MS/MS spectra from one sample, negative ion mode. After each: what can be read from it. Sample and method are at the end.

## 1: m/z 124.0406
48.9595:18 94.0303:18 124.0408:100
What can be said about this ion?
The ion is C6H6NO2-. This scan alone may not settle the call. The spectrum may be mixed. Eluted at 233 s. CE 30.

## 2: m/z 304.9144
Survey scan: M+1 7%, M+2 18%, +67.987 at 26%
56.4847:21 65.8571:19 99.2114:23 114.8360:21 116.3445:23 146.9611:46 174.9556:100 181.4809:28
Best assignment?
Likely inorganic or metal-containing ion. This scan alone may not settle the call. Estimated probability 0.78. Eluted at 232 s. CE 30.

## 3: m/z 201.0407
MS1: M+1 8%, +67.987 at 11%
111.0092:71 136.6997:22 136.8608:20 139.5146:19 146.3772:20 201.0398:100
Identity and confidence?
The ion is C8H9O6-. This scan alone may not settle the call. Eluted at 234 s. CE 30.

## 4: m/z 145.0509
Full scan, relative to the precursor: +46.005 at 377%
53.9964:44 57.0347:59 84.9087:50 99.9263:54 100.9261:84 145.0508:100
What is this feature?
The ion is C6H9O4-. Much of the strong signal is not assigned to this ion. Eluted at 229 s. CE 30.

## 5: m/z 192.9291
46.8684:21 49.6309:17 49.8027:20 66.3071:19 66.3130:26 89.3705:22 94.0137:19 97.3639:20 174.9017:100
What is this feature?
Likely inorganic or metal-containing ion. This scan alone may not settle the call. Estimated probability 0.78. The spectrum may be mixed. Eluted at 228 s. CE 30.

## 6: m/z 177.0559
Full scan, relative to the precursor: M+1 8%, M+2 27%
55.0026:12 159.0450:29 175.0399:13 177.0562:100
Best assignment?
C10H9O3-; most likely C10H10O3 as [M-H]-. No structure assigned. Estimated probability 0.80. Eluted at 232 s. CE 30.
Candidates for C10H10O3 [M-H]-, with the chance of each: 0.17 1a,2,7,7a-tetrahydronaphtho[2,3-b]oxirene-2,7-diol, OC1c2ccccc2C(O)C2OC12; 0.10 Isosclerone, O=C1CCC(O)c2cccc(O)c21; 0.05 5,8-dihydronaphthalene-1,2,5-triol, Oc1ccc2c(c1O)CC=CC2O; 0.68 other
Annotated peaks: 177.0562 = C10H9O3- precursor; 159.0450 = C10H7O2- loss of H2O

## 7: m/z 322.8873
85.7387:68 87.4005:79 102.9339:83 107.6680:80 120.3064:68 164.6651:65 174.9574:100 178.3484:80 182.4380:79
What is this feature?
Likely inorganic or metal-containing ion. This scan alone may not settle the call. Estimated probability 0.78. The spectrum may be mixed. Eluted at 233 s. CE 30.

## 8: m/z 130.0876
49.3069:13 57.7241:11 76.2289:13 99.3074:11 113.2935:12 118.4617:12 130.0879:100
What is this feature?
The ion is C6H12NO2-. This scan alone may not settle the call. Eluted at 230 s. CE 30.

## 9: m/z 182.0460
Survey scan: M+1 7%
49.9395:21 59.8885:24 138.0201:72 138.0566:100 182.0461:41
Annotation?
C8H8NO4-; most likely C8H9NO4 as [M-H]-. No structure assigned. Estimated probability 0.88. Eluted at 234 s. CE 30.
Candidates for C8H9NO4 [M-H]-, with the chance of each: 0.30 Dihydroxyphenylglycine, NC(C(=O)O)c1cc(O)cc(O)c1; 0.70 other
Annotated peaks: 182.0461 = C8H8NO4- precursor; 138.0566 = C7H8NO2- loss of CO2; 138.0201 = C6H4NO3- loss of C2H4O

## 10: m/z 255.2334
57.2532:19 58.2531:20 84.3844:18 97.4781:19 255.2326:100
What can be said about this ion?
Best ion formula, uncertain: C16H31O2-. This scan alone may not settle the call. The spectrum may be mixed. Eluted at 231 s. CE 30.

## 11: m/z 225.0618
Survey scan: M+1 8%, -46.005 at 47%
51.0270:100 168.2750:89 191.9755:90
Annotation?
The ion is C7H13O8-. This scan alone may not settle the call. Much of the strong signal is not assigned to this ion. Eluted at 233 s. CE 30.

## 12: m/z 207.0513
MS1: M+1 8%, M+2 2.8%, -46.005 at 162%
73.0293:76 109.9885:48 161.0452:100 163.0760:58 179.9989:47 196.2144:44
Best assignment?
Best ion formula, uncertain: C7H11O7-. Eluted at 233 s. CE 30.

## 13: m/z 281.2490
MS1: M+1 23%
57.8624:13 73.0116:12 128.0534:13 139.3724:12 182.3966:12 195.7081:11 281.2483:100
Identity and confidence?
The ion is C18H33O2-. This scan alone may not settle the call. Eluted at 230 s. CE 30.

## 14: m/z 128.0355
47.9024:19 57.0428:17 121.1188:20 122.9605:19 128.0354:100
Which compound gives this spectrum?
Best ion formula, uncertain: C5H6NO3-. Eluted at 231 s. CE 30.

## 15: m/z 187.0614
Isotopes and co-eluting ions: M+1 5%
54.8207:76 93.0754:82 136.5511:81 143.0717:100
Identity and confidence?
The ion is C8H11O5-. This scan alone may not settle the call. Much of the strong signal is not assigned to this ion. Eluted at 232 s. CE 30.

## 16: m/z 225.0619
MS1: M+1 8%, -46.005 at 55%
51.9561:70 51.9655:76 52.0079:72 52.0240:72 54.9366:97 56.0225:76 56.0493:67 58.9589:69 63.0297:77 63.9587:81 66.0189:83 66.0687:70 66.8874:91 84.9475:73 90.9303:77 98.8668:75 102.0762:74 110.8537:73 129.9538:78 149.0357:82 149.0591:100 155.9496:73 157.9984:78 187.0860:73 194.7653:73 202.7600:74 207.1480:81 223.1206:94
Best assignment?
The ion is C7H13O8-. This scan alone may not settle the call. Much of the strong signal is not assigned to this ion. Eluted at 228 s. CE 30.

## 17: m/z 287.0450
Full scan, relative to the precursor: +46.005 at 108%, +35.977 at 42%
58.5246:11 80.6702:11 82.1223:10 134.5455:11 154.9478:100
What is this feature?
Likely inorganic or metal-containing ion. This scan alone may not settle the call. Estimated probability 0.78. Eluted at 231 s. CE 30.

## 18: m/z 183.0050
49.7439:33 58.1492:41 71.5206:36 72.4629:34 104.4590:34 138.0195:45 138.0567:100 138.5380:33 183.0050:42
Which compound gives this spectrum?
Best ion formula, uncertain: C6H3N2O5-. This scan alone may not settle the call. Much of the strong signal is not assigned to this ion. Eluted at 234 s. CE 30.

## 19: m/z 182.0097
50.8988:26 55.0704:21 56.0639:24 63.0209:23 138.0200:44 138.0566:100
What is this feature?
C7H4NO5-; most likely C7H5NO5 as [M-H]-. No structure assigned. Much of the strong signal is not assigned to this ion. The spectrum may be mixed. Eluted at 231 s. CE 30.

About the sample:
Organism: Chryseobacterium timonianum
Instrument: Thermo Orbitrap Exploris 120
Method: negative ion mode
Treatment: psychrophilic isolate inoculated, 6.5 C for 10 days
Material: sterilized milk culture
Strain: isolate G5
Group: psychrophile
Run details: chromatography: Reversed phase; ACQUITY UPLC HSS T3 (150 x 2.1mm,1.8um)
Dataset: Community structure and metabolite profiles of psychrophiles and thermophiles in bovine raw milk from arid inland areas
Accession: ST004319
